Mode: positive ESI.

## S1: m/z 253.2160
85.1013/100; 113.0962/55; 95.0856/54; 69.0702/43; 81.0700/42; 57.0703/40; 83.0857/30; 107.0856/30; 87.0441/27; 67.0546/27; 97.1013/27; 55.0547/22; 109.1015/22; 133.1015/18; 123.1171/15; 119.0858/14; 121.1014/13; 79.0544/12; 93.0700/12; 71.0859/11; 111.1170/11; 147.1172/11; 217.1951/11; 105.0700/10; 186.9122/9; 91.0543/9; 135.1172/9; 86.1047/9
Tentatively 10-keto palmitic acid, CCCCCCC(=O)CCCCCCCCC(=O)O (C16H30O3, [M+H-H2O]+). Eluted at 332 s.
Ranked candidates for C16H30O3 [M+H-H2O]+: 10-keto palmitic acid, CCCCCCC(=O)CCCCCCCCC(=O)O 57% | none of these 43%
Assigned peaks: 217.1951 C16H25+ (2 H2O lost) | 135.1172 C10H15+ | 133.1015 C10H13+ | 123.1171 C9H15+ | 121.1014 C9H13+ | 119.0858 C9H11+ | 113.0962 C7H13O+ | 111.1170 C8H15+ | 109.1015 C8H13+ | 107.0856 C8H11+ | 105.0700 C8H9+ | 97.1013 C7H13+ | 95.0856 C7H11+ | 93.0700 C7H9+ | 91.0543 C7H7+ | 87.0441 C4H7O2+ | 85.1013 C6H13+ | 83.0857 C6H11+ | 81.0700 C6H9+ | 79.0544 C6H7+ | 71.0859 C5H11+ | 69.0702 C5H9+ | 67.0546 C5H7+ | 57.0703 C4H9+ | 55.0547 C4H7+

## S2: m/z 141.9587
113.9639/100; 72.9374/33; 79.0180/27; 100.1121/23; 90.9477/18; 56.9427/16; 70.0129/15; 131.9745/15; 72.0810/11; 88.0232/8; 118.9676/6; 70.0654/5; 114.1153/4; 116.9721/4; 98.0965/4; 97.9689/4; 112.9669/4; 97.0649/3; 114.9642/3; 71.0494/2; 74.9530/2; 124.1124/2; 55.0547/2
Reads as iron adduct ion (FeC3H4NO2+). Eluted at 332 s.

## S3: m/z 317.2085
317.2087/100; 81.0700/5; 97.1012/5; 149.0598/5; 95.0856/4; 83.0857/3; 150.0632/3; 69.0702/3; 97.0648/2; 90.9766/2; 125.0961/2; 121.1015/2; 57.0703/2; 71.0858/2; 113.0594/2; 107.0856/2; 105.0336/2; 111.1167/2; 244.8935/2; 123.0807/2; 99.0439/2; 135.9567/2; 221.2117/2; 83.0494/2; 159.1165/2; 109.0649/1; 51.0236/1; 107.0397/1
Ion formula probably C18H30NaO3+. This scan alone may not settle the call. Eluted at 333 s.
Assigned peaks: 317.2087 precursor | 159.1165 C12H15+ | 149.0598 C9H9O2+ | 125.0961 C8H13O+ | 123.0807 C8H11O+ | 121.1015 C9H13+ | 113.0594 C6H9O2+ | 111.1167 C8H15+ | 109.0649 C7H9O+ | 107.0856 C8H11+ | 105.0336 C7H5O+ | 99.0439 C5H7O2+ | 97.1012 C7H13+ | 97.0648 C6H9O+ | 95.0856 C7H11+ | 83.0857 C6H11+ | 83.0494 C5H7O+ | 81.0700 C6H9+ | 71.0858 C5H11+ | 69.0702 C5H9+ | 57.0703 C4H9+ | 51.0236 C4H3+

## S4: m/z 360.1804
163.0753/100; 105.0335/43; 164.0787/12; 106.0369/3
Tentatively Di(propylene glycol) dibenzoate, CC(COCC(C)OC(=O)c1ccccc1)OC(=O)c1ccccc1 (C20H22O5, [M+NH4]+). Class: Benzene and substituted derivatives. Eluted at 335 s.
Ranked candidates for C20H22O5 [M+NH4]+: Di(propylene glycol) dibenzoate, CC(COCC(C)OC(=O)c1ccccc1)OC(=O)c1ccccc1 63% | 2-(2-benzoyloxypropoxy)propyl benzoate, CC(COC(=O)c1ccccc1)OCC(C)OC(=O)c1ccccc1 14% | 2-(1-benzoyloxypropan-2-yloxy)propyl benzoate, CC(COC(=O)c1ccccc1)OC(C)COC(=O)c1ccccc1 6% | 3-(3-benzoyloxypropoxy)propyl benzoate, O=C(OCCCOCCCOC(=O)c1ccccc1)c1ccccc1 4% | none of these 13%
Assigned peaks: 163.0753 C10H11O2+ | 105.0335 C7H5O+

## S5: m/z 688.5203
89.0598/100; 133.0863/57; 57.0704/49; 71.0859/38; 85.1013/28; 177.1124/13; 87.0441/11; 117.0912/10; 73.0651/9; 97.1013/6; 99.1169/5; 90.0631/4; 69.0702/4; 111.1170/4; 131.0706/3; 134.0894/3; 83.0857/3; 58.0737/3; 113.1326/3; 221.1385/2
Tentatively CCCCCCCCCCCCOCCOCCOCCOCCOCCOCCOCCOCCOCCOCCOCCO or a related isomer (C34H70O12, [M+NH4]+). Eluted at 336 s.
Ranked candidates for C34H70O12 [M+NH4]+: CCCCCCCCCCCCOCCOCCOCCOCCOCCOCCOCCOCCOCCOCCOCCO 57% | none of these 43%
Assigned peaks: 177.1124 C8H17O4+ | 133.0863 C6H13O3+ | 117.0912 C6H13O2+ | 99.1169 C7H15+ | 97.1013 C7H13+ | 89.0598 C4H9O2+ | 87.0441 C4H7O2+ | 85.1013 C6H13+ | 73.0651 C4H9O+ | 71.0859 C5H11+ | 69.0702 C5H9+ | 57.0704 C4H9+

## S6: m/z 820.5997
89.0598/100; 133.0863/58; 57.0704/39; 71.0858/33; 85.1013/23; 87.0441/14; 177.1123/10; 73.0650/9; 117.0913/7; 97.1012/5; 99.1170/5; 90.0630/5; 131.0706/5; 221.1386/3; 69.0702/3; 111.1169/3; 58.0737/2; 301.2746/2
Ion C40H86NO15+, likely [M+NH4]+ of C40H82O15; structure open. Eluted at 336 s.
Ranked candidates for C40H82O15 [M+NH4]+: CCCCCCCCCCCCOCCOCCOCCOCCOCCOCCOCCOCCOCCOCCOCCOCCOCCOCCO 42% | none of these 58%
Assigned peaks: 177.1123 C8H17O4+ | 133.0863 C6H13O3+ | 131.0706 C6H11O3+ | 117.0913 C6H13O2+ | 99.1170 C7H15+ | 97.1012 C7H13+ | 89.0598 C4H9O2+ | 87.0441 C4H7O2+ | 85.1013 C6H13+ | 73.0650 C4H9O+ | 71.0858 C5H11+ | 57.0704 C4H9+

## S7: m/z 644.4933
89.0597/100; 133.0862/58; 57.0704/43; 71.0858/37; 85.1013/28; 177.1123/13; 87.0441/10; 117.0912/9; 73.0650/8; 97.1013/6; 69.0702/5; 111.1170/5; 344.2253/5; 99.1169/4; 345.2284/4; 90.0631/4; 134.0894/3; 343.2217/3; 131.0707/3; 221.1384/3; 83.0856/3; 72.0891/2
Tentatively CCCCCCCCCCCCOCCOCCOCCOCCOCCOCCOCCOCCOCCOCCO or a related isomer (C32H66O11, [M+NH4]+). Eluted at 337 s.
Ranked candidates for C32H66O11 [M+NH4]+: CCCCCCCCCCCCOCCOCCOCCOCCOCCOCCOCCOCCOCCOCCO 54% | none of these 46%
Assigned peaks: 177.1123 C8H17O4+ | 133.0862 C6H13O3+ | 117.0912 C6H13O2+ | 111.1170 C8H15+ | 97.1013 C7H13+ | 89.0597 C4H9O2+ | 87.0441 C4H7O2+ | 85.1013 C6H13+ | 73.0650 C4H9O+ | 71.0858 C5H11+ | 69.0702 C5H9+ | 57.0704 C4H9+

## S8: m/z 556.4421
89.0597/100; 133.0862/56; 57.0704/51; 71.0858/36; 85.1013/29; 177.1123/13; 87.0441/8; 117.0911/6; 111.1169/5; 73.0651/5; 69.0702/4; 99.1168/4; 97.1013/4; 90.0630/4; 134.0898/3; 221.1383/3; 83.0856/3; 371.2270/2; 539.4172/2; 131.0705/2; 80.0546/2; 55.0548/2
[M+NH4]+ of C28H58O9; probably Octaethylene glycol monododecyl ether, CCCCCCCCCCCCOCCOCCOCCOCCOCCOCCOCCOCCO or a near isomer. Eluted at 338 s.
Ranked candidates for C28H58O9 [M+NH4]+: Octaethylene glycol monododecyl ether, CCCCCCCCCCCCOCCOCCOCCOCCOCCOCCOCCOCCO 74% | none of these 26%
Assigned peaks: 177.1123 C8H17O4+ | 133.0862 C6H13O3+ | 117.0911 C6H13O2+ | 111.1169 C8H15+ | 89.0597 C4H9O2+ | 87.0441 C4H7O2+ | 85.1013 C6H13+ | 73.0651 C4H9O+ | 71.0858 C5H11+ | 69.0702 C5H9+ | 57.0704 C4H9+

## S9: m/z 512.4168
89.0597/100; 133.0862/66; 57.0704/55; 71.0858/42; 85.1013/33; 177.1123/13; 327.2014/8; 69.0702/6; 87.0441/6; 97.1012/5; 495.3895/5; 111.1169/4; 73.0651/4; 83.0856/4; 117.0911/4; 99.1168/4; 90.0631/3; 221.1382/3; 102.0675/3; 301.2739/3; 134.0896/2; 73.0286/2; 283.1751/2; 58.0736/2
Tentatively Dodecylheptaglycol, CCCCCCCCCCCCOCCOCCOCCOCCOCCOCCOCCO or a related isomer (C26H54O8, [M+NH4]+). Eluted at 338 s.
Ranked candidates for C26H54O8 [M+NH4]+: Dodecylheptaglycol, CCCCCCCCCCCCOCCOCCOCCOCCOCCOCCOCCO 54% | none of these 46%
Assigned peaks: 495.3895 C26H55O8+ (NH3 lost) | 327.2014 C14H31O8+ | 177.1123 C8H17O4+ | 133.0862 C6H13O3+ | 111.1169 C8H15+ | 97.1012 C7H13+ | 89.0597 C4H9O2+ | 87.0441 C4H7O2+ | 85.1013 C6H13+ | 73.0651 C4H9O+ | 71.0858 C5H11+ | 69.0702 C5H9+ | 57.0704 C4H9+

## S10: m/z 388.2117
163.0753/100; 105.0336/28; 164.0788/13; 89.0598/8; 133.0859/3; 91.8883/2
Ion formula probably C22H30NO5+. Eluted at 340 s.
Assigned peaks: 163.0753 C10H11O2+ | 105.0336 C7H5O+

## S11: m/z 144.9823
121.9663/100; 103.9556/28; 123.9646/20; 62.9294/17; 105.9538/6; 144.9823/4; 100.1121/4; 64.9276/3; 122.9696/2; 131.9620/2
Likely inorganic or metal-containing ion. Eluted at 342 s.

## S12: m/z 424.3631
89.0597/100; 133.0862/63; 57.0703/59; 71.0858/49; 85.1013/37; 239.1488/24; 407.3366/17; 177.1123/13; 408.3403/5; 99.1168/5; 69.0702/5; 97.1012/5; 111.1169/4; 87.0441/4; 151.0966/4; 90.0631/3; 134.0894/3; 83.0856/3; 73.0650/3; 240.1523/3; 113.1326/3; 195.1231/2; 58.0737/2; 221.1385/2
Tentatively Laureth-5, CCCCCCCCCCCCOCCOCCOCCOCCOCCO or a related isomer (C22H46O6, [M+NH4]+). Eluted at 343 s.
Ranked candidates for C22H46O6 [M+NH4]+: Laureth-5, CCCCCCCCCCCCOCCOCCOCCOCCOCCO 69% | CCCCCC(C)CCCCCOCCOCCOCCOCCOCCO 7% | CCCCCCCCC(C)CCOCCOCCOCCOCCOCCO 6% | CCCCCCC(C)CCCCOCCOCCOCCOCCOCCO 3% | none of these 15%
Assigned peaks: 407.3366 C22H47O6+ (NH3 lost) | 239.1488 C10H23O6+ | 151.0966 C6H15O4+ | 111.1169 C8H15+ | 99.1168 C7H15+ | 97.1012 C7H13+ | 87.0441 C4H7O2+ | 85.1013 C6H13+ | 71.0858 C5H11+ | 69.0702 C5H9+ | 57.0703 C4H9+

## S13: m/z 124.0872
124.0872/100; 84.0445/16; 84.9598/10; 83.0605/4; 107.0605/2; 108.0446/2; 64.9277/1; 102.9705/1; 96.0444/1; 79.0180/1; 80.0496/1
Ion formula probably C6H10N3+. This spectrum alone may not be enough to confirm it. Eluted at 343 s.

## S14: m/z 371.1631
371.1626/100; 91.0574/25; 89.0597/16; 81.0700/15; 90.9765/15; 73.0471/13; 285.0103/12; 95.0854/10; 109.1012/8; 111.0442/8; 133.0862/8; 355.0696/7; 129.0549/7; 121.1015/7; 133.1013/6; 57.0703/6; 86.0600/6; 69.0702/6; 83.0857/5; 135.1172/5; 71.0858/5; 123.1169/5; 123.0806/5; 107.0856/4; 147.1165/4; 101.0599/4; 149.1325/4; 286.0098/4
Fragments with one fitting formula: 149.1325 C11H17+, 147.1165 C11H15+, 135.1172 C10H15+, 133.1013 C10H13+, 133.0862 C6H13O3+, 129.0549 C6H9O3+, 123.1169 C9H15+, 123.0806 C8H11O+, 121.1015 C9H13+, 111.0442 C6H7O2+, 109.1012 C8H13+, 107.0856 C8H11+, 101.0599 C5H9O2+, 95.0854 C7H11+, 89.0597 C4H9O2+, 86.0600 C4H8NO+, 83.0857 C6H11+, 81.0700 C6H9+, 71.0858 C5H11+, 69.0702 C5H9+, 57.0703 C4H9+. Eluted at 345 s.

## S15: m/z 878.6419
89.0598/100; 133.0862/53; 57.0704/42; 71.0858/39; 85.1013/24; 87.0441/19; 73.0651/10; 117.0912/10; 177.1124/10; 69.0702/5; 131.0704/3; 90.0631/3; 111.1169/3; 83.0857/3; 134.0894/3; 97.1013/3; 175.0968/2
Tentatively CCCCCCCCCCCCCOCCOCCOCCOCCOCCOCCOCCOCCOCCOCCOCCOCCOCCOCCOCCO or a related isomer (C43H88O16, [M+NH4]+). Class: Organooxygen compounds. Eluted at 346 s.
Ranked candidates for C43H88O16 [M+NH4]+: CCCCCCCCCCCCCOCCOCCOCCOCCOCCOCCOCCOCCOCCOCCOCCOCCOCCOCCOCCO 28% | CC(C)CCCCCCCCCCOCCOCCOCCOCCOCCOCCOCCOCCOCCOCCOCCOCCOCCOCCOCCO 7% | none of these 65%
Assigned peaks: 177.1124 C8H17O4+ | 133.0862 C6H13O3+ | 117.0912 C6H13O2+ | 89.0598 C4H9O2+ | 87.0441 C4H7O2+ | 85.1013 C6H13+ | 73.0651 C4H9O+ | 71.0858 C5H11+ | 69.0702 C5H9+ | 57.0704 C4H9+

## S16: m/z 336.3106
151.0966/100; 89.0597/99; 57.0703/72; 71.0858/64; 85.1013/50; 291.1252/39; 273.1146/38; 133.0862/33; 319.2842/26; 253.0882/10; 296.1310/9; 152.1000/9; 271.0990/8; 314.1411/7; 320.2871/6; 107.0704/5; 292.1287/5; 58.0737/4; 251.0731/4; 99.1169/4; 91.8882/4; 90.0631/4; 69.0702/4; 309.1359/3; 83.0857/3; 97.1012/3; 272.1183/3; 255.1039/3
[M+NH4]+ of C18H38O4; probably Triethylene Glycol Monododecyl Ether, CCCCCCCCCCCCOCCOCCOCCO or a near isomer. Eluted at 347 s.
Ranked candidates for C18H38O4 [M+NH4]+: Triethylene Glycol Monododecyl Ether, CCCCCCCCCCCCOCCOCCOCCO 76% | 2-[2-[2-(10-methylundecoxy)ethoxy]ethoxy]ethanol, CC(C)CCCCCCCCCOCCOCCOCCO 3% | none of these 21%
Assigned peaks: 319.2842 C18H39O4+ (NH3 lost) | 151.0966 C6H15O4+ | 107.0704 C4H11O3+ | 85.1013 C6H13+ | 71.0858 C5H11+ | 57.0703 C4H9+

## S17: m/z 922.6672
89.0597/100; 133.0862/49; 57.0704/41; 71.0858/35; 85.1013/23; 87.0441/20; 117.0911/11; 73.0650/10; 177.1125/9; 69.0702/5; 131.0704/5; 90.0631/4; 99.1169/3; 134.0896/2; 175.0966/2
Tentatively CCCCCCCCCCCCCOCCOCCOCCOCCOCCOCCOCCOCCOCCOCCOCCOCCOCCOCCOCCOCCO or a related isomer (C45H92O17, [M+NH4]+). Eluted at 347 s.
Ranked candidates for C45H92O17 [M+NH4]+: CCCCCCCCCCCCCOCCOCCOCCOCCOCCOCCOCCOCCOCCOCCOCCOCCOCCOCCOCCOCCO 33% | CC(C)CCCCCCCCCCOCCOCCOCCOCCOCCOCCOCCOCCOCCOCCOCCOCCOCCOCCOCCOCCO 9% | none of these 58%
Assigned peaks: 177.1125 C8H17O4+ | 133.0862 C6H13O3+ | 131.0704 C6H11O3+ | 117.0911 C6H13O2+ | 89.0597 C4H9O2+ | 87.0441 C4H7O2+ | 85.1013 C6H13+ | 73.0650 C4H9O+ | 71.0858 C5H11+ | 69.0702 C5H9+ | 57.0704 C4H9+

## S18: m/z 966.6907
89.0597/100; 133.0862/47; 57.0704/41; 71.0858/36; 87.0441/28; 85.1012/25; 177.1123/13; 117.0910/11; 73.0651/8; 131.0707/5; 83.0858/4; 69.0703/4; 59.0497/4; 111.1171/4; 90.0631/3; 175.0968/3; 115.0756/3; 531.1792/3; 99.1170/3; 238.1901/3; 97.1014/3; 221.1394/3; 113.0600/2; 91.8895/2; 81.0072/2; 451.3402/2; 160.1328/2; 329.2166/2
Tentatively CCCCCCCCCCCCCOCCOCCOCCOCCOCCOCCOCCOCCOCCOCCOCCOCCOCCOCCOCCOCCOCCO or a related isomer (C47H96O18, [M+NH4]+). Eluted at 348 s.
Ranked candidates for C47H96O18 [M+NH4]+: CCCCCCCCCCCCCOCCOCCOCCOCCOCCOCCOCCOCCOCCOCCOCCOCCOCCOCCOCCOCCOCCO 28% | CC(C)CCCCCCCCCCOCCOCCOCCOCCOCCOCCOCCOCCOCCOCCOCCOCCOCCOCCOCCOCCOCCO 15% | none of these 57%
Assigned peaks: 177.1123 C8H17O4+ | 133.0862 C6H13O3+ | 131.0707 C6H11O3+ | 117.0910 C6H13O2+ | 89.0597 C4H9O2+ | 87.0441 C4H7O2+ | 85.1012 C6H13+ | 83.0858 C6H11+ | 73.0651 C4H9O+ | 71.0858 C5H11+ | 57.0704 C4H9+

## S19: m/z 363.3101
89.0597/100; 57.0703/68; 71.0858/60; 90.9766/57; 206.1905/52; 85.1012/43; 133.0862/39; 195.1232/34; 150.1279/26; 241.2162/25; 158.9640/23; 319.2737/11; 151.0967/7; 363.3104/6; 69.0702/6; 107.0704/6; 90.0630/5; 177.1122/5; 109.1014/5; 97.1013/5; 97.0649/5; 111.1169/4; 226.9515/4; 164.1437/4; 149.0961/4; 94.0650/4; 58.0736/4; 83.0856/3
Tentatively 3,6,9,12-Tetraoxatetracosan-1-ol, CCCCCCCCCCCCOCCOCCOCCOCCO or a related isomer (C20H42O5, [M+H]+). Class: Organooxygen compounds. Eluted at 348 s.
Ranked candidates for C20H42O5 [M+H]+: 3,6,9,12-Tetraoxatetracosan-1-ol, CCCCCCCCCCCCOCCOCCOCCOCCO 58% | 2-[2-[2-[2-(3-methylundecoxy)ethoxy]ethoxy]ethoxy]ethanol, CCCCCCCCC(C)CCOCCOCCOCCOCCO 4% | 2-[2-[2-[2-(5-methylundecoxy)ethoxy]ethoxy]ethoxy]ethanol, CCCCCCC(C)CCCCOCCOCCOCCOCCO 3% | none of these 35%
Assigned peaks: 363.3104 precursor | 195.1232 C8H19O5+ | 151.0967 C6H15O4+ | 111.1169 C8H15+ | 109.1014 C8H13+ | 107.0704 C4H11O3+ | 97.1013 C7H13+ | 97.0649 C6H9O+ | 85.1012 C6H13+ | 71.0858 C5H11+ | 69.0702 C5H9+ | 57.0703 C4H9+

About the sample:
Species: Homo sapiens
Acquired on: Q Exactive
Study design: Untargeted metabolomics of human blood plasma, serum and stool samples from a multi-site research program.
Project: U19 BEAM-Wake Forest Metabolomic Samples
Tags: Serum, Plasma, Fecal
